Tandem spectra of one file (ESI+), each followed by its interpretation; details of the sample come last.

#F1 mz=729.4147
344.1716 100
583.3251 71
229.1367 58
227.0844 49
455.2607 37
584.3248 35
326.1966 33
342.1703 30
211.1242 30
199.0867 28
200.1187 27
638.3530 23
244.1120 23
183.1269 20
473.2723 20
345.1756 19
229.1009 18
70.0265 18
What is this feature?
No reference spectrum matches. No formula scored well. RT = 3.8 min

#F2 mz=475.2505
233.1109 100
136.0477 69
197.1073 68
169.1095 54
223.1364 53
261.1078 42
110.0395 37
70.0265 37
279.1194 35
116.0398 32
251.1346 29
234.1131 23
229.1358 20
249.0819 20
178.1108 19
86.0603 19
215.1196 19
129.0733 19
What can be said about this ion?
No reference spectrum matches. No formula scored well. By mass alone: 86.0603 C4H8NO+. RT = 2.6 min

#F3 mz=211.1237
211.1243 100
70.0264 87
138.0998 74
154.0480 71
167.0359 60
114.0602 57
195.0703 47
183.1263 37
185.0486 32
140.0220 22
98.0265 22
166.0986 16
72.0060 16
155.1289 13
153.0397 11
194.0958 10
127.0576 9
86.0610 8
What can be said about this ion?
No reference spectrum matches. No formula scored well. Precursor loses NH3 to 194.0958. RT = 2.7 min

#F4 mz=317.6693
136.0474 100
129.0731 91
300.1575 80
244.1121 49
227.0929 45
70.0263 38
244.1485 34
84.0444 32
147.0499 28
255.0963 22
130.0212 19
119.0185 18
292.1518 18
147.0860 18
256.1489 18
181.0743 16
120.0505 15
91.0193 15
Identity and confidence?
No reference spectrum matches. No formula scored well. By mass alone: 84.0444 C4H6NO+. Commonly read as 84.0444 (glutamate or glutamine fragment), though other structures fit. RT = 2.0 min

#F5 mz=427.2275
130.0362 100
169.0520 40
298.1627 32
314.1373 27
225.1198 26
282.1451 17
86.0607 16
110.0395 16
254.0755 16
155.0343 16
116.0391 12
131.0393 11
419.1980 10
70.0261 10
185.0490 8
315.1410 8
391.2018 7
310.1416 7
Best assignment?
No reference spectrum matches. No formula scored well. By mass alone: 155.0343 C7H7O4+. RT = 3.4 min

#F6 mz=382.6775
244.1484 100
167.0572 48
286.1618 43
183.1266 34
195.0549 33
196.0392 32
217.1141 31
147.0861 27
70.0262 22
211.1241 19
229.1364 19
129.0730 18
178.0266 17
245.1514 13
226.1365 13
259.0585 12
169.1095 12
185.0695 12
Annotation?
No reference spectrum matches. No formula scored well. RT = 2.3 min

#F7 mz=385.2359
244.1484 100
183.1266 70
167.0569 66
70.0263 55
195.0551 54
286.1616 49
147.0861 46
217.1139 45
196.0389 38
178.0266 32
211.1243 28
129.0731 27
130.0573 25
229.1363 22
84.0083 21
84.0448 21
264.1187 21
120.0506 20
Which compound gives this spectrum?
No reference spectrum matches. No formula scored well. By mass alone: 84.0448 C4H6NO+, 84.0083 C3H2NO2+. Commonly read as 84.0448 (glutamate or glutamine fragment), though other structures fit. RT = 2.3 min

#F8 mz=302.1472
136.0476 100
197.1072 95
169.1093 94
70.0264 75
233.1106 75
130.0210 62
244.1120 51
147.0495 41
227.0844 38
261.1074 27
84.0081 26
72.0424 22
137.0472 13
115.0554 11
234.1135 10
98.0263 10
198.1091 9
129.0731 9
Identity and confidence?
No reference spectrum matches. No formula scored well. By mass alone: 84.0081 C3H2NO2+. RT = 2.4 min

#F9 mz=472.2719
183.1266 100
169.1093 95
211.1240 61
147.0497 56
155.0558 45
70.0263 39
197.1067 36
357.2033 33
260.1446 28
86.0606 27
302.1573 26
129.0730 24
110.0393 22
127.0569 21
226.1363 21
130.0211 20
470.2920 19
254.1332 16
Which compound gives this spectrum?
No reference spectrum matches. No formula scored well. By mass alone: 86.0606 C4H8NO+. RT = 2.5 min

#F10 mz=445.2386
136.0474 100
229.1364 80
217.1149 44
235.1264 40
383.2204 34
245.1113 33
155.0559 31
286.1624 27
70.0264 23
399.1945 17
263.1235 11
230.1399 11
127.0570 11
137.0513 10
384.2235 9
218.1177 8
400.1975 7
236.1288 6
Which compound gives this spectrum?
Reads as magnesium adduct ion (MgC17H38N2O8Na+). RT = 3.4 min

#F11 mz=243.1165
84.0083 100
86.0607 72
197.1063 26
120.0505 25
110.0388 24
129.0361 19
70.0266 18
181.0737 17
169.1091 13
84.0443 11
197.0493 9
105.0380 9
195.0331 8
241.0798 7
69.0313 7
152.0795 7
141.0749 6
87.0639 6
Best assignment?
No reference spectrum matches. No formula scored well. By mass alone: 84.0443 C4H6NO+, 84.0083 C3H2NO2+. RT = 2.2 min

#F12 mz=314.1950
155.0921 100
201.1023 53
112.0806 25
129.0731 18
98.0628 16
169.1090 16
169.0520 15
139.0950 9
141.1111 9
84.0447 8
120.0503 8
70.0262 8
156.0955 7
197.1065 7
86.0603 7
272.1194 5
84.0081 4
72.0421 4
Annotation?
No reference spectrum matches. No formula scored well. By mass alone: 86.0603 C4H8NO+, 84.0447 C4H6NO+. RT = 2.5 min

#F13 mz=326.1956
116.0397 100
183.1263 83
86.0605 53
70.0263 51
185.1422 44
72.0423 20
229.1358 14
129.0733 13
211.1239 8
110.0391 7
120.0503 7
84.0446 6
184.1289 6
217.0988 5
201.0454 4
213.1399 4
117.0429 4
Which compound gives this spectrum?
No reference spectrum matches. No formula scored well. By mass alone: 86.0605 C4H8NO+, 84.0446 C4H6NO+. RT = 2.3 min

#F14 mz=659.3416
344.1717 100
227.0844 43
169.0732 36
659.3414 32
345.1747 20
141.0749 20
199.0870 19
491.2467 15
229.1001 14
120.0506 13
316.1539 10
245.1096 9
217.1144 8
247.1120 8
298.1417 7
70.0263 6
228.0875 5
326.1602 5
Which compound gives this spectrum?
Ion formula probably C32H47N6O9+. This spectrum alone may not be enough to confirm it. RT = 3.0 min.
Assigned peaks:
  m/z 659.3414 C32H47N6O9+ precursor
  m/z 491.2467 C19H35N6O9+
  m/z 344.1717 C17H22N5O3+
  m/z 316.1539 C18H22NO4+
  m/z 247.1120 C18H15O+
  m/z 245.1096 C5H17N4O7+
  m/z 199.0870 C12H11N2O+
  m/z 169.0732 C8H11NO3+•
Chance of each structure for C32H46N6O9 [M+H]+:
  CC(N)C(=O)N1CCCC1C(=O)NC(Cc1ccccc1)C(=O)N1CCCC1C(=O)NC(CCC(=O)O)C(=O)NC(C(=O)O)C(C)C (in silico), p=0.15
  other, p=0.85

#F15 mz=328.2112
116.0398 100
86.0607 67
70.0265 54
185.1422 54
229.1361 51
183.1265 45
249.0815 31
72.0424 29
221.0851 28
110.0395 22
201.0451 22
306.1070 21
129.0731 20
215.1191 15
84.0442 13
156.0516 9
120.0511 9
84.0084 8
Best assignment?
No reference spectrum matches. No formula scored well. By mass alone: 84.0442 C4H6NO+, 84.0084 C3H2NO2+. RT = 2.4 min

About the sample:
Source: Staphylococcus sp.
Instrument: impact HD
Extract: SPE HLB, 100% MeOH elution
Medium: TSB
Setting: human skin isolate
Material: culture extract of skin isolate
Title: Human Skin Microbiome Isolates
Tags: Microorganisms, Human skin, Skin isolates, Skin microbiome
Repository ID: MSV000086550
